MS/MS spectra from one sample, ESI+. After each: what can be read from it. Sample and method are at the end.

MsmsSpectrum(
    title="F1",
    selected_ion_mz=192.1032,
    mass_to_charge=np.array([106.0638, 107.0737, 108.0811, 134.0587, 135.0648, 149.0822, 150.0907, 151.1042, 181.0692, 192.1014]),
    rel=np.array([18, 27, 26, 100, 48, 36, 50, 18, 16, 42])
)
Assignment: Ion formula probably C11H14NO2+. Confidence 0.86. RT = 2.9 min.
Fragment ions: 106.0638 C7H8N+ (loss of C4H6O2); 108.0811 C7H10N+ (loss of C4H4O2); 134.0587 C8H8NO+ (loss of C3H6O); 150.0907 C9H12NO+ (loss of C2H2O); 192.1014 precursor

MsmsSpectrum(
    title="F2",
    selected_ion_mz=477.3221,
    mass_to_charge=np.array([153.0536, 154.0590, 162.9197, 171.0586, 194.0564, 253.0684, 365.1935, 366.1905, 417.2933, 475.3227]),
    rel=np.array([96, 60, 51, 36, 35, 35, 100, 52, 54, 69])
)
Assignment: C26H46NaO6+; most likely C26H46O6 as [M+Na]+. No structure assigned. A better scan would help confirm this. Confidence 0.75. RT = 9.1 min.
Fragment ions: 365.1935 C18H30NaO6+; 417.2933 C24H42NaO4+ (loss of C2H4O2)

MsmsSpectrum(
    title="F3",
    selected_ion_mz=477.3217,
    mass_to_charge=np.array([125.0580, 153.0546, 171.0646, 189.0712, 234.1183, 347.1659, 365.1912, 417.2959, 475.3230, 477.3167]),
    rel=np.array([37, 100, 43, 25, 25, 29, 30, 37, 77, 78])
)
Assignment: C26H46NaO6+; most likely C26H46O6 as [M+Na]+. No structure assigned. A better scan would help confirm this. Confidence 0.74. RT = 9.2 min.
Fragment ions: 153.0546 C8H9O3+; 365.1912 C18H30NaO6+; 417.2959 C24H42NaO4+ (loss of C2H4O2); 477.3167 precursor

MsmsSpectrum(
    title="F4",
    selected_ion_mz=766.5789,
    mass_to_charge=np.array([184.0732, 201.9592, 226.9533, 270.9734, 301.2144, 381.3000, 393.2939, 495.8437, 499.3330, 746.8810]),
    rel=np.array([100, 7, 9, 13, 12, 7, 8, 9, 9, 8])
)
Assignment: Ion formula probably C44H81NO7P+. Class: Glycerophospholipids. Confidence 0.75. RT = 9.0 min.
Fragment ions: 184.0732 C5H15NO4P+; 301.2144 C20H29O2+; 381.3000 C23H41O4+

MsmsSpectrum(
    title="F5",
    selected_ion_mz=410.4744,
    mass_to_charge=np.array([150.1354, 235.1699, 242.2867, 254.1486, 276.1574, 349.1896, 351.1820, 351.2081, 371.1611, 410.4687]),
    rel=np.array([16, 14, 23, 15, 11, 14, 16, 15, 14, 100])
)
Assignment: Ion formula probably C28H60N+. A better scan would help confirm this. Much of the strong signal is not assigned to this ion. RT = 8.7 min

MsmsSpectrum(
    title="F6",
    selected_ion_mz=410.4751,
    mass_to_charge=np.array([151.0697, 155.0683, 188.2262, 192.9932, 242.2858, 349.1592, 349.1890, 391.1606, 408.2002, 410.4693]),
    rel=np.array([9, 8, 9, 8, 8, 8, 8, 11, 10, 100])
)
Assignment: Ion formula probably C28H60N+. A better scan would help confirm this. RT = 8.6 min

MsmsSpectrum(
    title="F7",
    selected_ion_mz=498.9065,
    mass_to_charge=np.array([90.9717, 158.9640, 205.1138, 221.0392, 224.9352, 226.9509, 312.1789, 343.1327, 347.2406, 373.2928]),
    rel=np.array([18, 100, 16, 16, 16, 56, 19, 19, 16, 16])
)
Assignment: Reads as inorganic or metal-containing ion. A better scan would help confirm this. Confidence 0.75. RT = 10.0 min

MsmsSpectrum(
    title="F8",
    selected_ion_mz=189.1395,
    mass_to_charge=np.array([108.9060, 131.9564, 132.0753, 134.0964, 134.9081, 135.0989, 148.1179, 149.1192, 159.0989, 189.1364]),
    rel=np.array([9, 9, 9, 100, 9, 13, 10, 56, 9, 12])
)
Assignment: The ion is C12H17N2+. A better scan would help confirm this. Confidence 0.96. RT = 9.9 min.
Fragment ions: 134.0964 C9H12N+ (loss of C3H5N); 189.1364 precursor

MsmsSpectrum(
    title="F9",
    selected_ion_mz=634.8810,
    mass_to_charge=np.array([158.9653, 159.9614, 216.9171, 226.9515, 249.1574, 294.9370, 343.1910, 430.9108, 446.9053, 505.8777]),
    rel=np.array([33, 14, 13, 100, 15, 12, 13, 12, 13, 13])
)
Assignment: Reads as inorganic or metal-containing ion. A better scan would help confirm this. Confidence 0.77. RT = 9.9 min

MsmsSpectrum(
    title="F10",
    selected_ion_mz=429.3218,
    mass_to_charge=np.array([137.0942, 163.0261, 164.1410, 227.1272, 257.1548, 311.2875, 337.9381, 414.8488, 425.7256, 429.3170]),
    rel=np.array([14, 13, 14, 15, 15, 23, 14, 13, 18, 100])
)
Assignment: Ion formula probably C24H45O6+. Another ion of the same compound would help confirm this. Much of the strong signal is not assigned to this ion. RT = 7.1 min

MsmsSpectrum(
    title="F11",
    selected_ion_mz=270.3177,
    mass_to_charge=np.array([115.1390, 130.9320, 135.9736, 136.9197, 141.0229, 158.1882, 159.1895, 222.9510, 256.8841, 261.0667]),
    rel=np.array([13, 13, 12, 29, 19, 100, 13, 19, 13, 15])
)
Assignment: Ion formula probably C18H40N+. A better scan would help confirm this. Much of the strong signal is not assigned to this ion. RT = 5.9 min

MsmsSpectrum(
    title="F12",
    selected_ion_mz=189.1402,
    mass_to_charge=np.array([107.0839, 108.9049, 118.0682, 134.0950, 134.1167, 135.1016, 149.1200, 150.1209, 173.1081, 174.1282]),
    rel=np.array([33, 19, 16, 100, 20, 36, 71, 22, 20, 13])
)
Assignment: C12H17N2+; most likely C12H16N2 as [M+H]+. No structure assigned. Confidence 0.81. RT = 8.7 min.
Fragment ions: 107.0839 C8H11+ (loss of C4H6N2); 134.0950 C9H12N+ (loss of C3H5N); 173.1081 C11H13N2+ (loss of CH4)

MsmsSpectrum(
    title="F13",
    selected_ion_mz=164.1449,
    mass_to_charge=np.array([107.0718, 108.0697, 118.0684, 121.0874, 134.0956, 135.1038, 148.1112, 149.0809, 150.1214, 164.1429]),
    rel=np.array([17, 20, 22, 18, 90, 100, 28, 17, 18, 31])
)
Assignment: C11H18N+; most likely C11H17N as [M+H]+. No structure assigned. Confidence 0.79. RT = 8.5 min.
Fragment ions: 134.0956 C9H12N+ (loss of C2H6); 148.1112 C10H14N+ (loss of CH4); 164.1429 precursor

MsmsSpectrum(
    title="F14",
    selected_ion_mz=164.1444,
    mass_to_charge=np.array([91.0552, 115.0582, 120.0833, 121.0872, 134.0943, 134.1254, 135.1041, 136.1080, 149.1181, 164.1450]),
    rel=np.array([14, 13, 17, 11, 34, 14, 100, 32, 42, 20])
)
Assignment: C11H18N+; most likely C11H17N as [M+H]+. No structure assigned. A better scan would help confirm this. Confidence 0.80. RT = 9.0 min.
Fragment ions: 91.0552 C7H7+ (loss of C4H11N); 164.1450 precursor

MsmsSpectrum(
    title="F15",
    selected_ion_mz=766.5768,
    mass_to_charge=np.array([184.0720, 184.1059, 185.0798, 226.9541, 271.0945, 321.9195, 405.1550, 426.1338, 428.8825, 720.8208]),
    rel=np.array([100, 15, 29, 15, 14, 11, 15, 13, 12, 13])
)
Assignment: Ion formula probably C44H81NO7P+. Confidence 0.75. RT = 8.9 min.
Fragment ions: 184.0720 C5H15NO4P+; 185.0798 C9H13O4+

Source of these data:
Source: Acropora yongei
Instrument: maXis
Study design: Acropora yongei corals were examined for changes in platelet-activating factor (PAF) and related lipids under tissue growth, shading versus higher UV light, and competitive interactions.
Material: coral tissue extract
Method: C18 UPLC, positive ESI, maXis Q-TOF
Extract: 70% methanol
Dataset: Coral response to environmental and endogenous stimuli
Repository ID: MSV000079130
